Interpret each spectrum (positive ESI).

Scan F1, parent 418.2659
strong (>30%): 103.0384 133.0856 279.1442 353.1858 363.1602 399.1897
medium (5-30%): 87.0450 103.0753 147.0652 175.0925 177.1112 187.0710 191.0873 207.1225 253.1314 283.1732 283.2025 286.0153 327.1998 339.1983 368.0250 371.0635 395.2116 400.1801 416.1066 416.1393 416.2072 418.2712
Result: Fragments with one fitting formula: 103.0384 C4H7O3+. No confident formula. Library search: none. RT = 152 s

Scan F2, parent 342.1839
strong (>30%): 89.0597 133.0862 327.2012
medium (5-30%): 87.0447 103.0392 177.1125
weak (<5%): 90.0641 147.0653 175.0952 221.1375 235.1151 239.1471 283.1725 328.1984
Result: Likely magnesium adduct ion: MgC18H28N3S+. RT = 142 s

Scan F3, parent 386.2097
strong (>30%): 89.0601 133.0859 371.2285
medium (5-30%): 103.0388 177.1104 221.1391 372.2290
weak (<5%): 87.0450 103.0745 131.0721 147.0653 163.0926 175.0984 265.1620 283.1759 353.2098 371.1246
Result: Likely magnesium adduct ion: MgC13H34N2O9+. A better scan would help confirm this. RT = 152 s

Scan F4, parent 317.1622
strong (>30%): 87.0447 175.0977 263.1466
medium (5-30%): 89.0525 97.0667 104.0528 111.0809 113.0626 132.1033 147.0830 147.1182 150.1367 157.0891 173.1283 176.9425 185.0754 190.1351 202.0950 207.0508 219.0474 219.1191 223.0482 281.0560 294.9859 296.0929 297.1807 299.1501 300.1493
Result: Mass differences fit H2O to 299.1501. Fragments with one fitting formula: 111.0809 C7H11O+, 87.0447 C4H7O2+. No confident formula. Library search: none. RT = 121 s

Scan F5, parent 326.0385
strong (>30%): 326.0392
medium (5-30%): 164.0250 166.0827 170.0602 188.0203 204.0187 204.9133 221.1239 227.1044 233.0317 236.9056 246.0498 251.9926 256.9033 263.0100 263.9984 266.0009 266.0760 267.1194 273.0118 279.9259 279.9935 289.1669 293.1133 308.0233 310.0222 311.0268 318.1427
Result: Ion formula probably C11H12N5O3S2+. A better scan would help confirm this. RT = 121 s

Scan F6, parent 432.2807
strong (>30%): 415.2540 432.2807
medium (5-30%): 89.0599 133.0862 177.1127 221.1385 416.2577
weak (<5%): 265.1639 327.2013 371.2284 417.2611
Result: [M+NH4]+ of C18H38O10, probably Nonaethylene glycol, OCCOCCOCCOCCOCCOCCOCCOCCOCCO. Class: Organooxygen compounds. RT = 155 s.
Chance of each structure for C18H38O10 [M+NH4]+: Nonaethylene glycol, OCCOCCOCCOCCOCCOCCOCCOCCOCCO: 87% | something else: 13%
Peaks: 432.2807 C18H42NO10+ (precursor) | 415.2540 C18H39O10+ | 221.1385 C10H21O5+ (piece *CCOCCOCCOCCOCCO) | 177.1127 C8H17O4+ (piece *CCOCCOCCOCCO) | 89.0599 C4H9O2+ (piece *CCOCCO)

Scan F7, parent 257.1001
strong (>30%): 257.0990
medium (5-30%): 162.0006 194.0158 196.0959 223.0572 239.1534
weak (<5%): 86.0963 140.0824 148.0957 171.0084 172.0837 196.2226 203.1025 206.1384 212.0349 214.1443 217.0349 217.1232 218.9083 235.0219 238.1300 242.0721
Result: Fragments with one fitting formula: 148.0957 C6H14NO3+, 86.0963 C5H12N+. No confident formula. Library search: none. RT = 126 s

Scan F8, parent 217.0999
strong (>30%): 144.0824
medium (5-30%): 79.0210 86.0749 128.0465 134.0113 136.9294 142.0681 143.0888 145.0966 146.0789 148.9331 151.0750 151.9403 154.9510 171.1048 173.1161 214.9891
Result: Mass differences fit C2H5NO2 to 142.0681. Fragments with one fitting formula: 145.0966 C6H13N2O2+. No confident formula. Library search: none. RT = 124 s

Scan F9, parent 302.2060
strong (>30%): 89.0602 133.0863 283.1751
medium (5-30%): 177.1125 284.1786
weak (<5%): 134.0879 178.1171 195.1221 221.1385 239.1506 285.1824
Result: Likely magnesium adduct ion: MgC16H31O2Na+. RT = 128 s

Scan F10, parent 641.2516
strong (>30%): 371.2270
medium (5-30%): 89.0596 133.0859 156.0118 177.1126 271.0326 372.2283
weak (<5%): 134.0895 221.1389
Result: Fragments with one fitting formula: 89.0596 C4H9O2+. No confident formula. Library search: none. RT = 149 s

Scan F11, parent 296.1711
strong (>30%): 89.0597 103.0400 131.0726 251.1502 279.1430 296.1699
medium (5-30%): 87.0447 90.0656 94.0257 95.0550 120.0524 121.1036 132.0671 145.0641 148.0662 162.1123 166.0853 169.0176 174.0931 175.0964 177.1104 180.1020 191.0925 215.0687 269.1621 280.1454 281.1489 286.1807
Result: Ion formula probably C12H26NO7+. A better scan would help confirm this. RT = 145 s.
Peaks: 296.1699 C12H26NO7+ (precursor) | 279.1430 C12H23O7+ | 191.0925 C11H13NO2+• | 180.1020 C10H14NO2+ | 175.0964 C8H15O4+ | 166.0853 C9H12NO2+ | 162.1123 C7H16NO3+ | 145.0641 C10H9O+ | 89.0597 C4H9O2+ | 87.0447 C4H7O2+

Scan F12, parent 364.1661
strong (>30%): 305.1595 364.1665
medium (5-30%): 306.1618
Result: Composition C21H22N3O3+; not identified further. A better scan would help confirm this. RT = 141 s

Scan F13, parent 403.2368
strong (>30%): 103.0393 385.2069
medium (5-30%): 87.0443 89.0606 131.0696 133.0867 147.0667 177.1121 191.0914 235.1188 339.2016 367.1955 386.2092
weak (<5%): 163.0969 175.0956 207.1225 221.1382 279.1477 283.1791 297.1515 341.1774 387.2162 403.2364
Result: Likely magnesium adduct ion: MgC14H36N4O6Na+. RT = 150 s

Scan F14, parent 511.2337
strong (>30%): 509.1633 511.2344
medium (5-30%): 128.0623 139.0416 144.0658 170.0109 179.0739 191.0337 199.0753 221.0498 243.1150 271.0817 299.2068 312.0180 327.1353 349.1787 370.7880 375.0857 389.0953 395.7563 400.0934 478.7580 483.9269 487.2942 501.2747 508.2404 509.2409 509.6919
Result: Mass differences fit C6H10O5 to 349.1787. Fragments with one fitting formula: 144.0658 C6H10NO3+. No confident formula. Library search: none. RT = 135 s

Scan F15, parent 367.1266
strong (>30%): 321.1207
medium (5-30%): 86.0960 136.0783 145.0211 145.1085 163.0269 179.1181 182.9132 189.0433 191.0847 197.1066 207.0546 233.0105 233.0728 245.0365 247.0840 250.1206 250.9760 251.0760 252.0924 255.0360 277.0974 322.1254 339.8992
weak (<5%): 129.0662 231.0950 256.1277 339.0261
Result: Likely formula C20H18N2O5 ([M+H]+, ion C20H19N2O5+). A better scan would help confirm this. RT = 128 s.
Peaks: 321.1207 C19H17N2O3+ | 277.0974 C17H13N2O2+ | 250.1206 C17H16NO+ | 247.0840 C13H13NO4+• | 207.0546 C13H7N2O+ | 197.1066 C13H13N2+ | 191.0847 C15H11+ | 129.0662 C5H9N2O2+

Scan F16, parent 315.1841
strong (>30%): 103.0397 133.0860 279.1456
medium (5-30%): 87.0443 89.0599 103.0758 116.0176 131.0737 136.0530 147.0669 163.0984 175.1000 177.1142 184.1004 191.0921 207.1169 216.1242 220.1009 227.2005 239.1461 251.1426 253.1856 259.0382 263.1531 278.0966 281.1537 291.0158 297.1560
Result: Fragments with one fitting formula: 103.0758 C5H11O2+, 103.0397 C4H7O3+, 89.0599 C4H9O2+, 87.0443 C4H7O2+. No confident formula. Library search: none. RT = 126 s

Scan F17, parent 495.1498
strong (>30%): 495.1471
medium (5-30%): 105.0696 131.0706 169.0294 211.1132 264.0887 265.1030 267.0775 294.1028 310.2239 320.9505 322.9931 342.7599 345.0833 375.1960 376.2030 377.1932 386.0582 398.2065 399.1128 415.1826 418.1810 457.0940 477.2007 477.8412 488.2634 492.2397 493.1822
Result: Mass differences fit HPO3 to 415.1826. Fragments with one fitting formula: 131.0706 C6H11O3+, 105.0696 C8H9+. No confident formula. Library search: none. RT = 138 s

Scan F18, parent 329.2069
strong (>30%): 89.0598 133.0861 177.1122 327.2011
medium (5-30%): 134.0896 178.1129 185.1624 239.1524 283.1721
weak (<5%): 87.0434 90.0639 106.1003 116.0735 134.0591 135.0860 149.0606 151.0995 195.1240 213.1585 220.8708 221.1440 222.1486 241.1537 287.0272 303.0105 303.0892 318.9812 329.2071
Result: Fragments with one fitting formula: 89.0598 C4H9O2+. No confident formula. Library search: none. RT = 142 s

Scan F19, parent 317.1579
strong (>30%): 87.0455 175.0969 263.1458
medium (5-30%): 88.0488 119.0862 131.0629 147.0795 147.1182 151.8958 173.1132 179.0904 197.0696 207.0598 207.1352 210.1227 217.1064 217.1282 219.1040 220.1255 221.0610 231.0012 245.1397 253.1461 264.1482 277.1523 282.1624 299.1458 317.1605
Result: Ion formula probably C15H25O7+. A better scan would help confirm this. RT = 122 s

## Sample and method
Organism: Homo sapiens
Acquired on: maXis
Study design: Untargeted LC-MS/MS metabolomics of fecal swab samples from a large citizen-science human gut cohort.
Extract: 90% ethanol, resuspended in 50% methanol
Material: feces
Study: AmericanGut3K dataset
Tags: Fecal
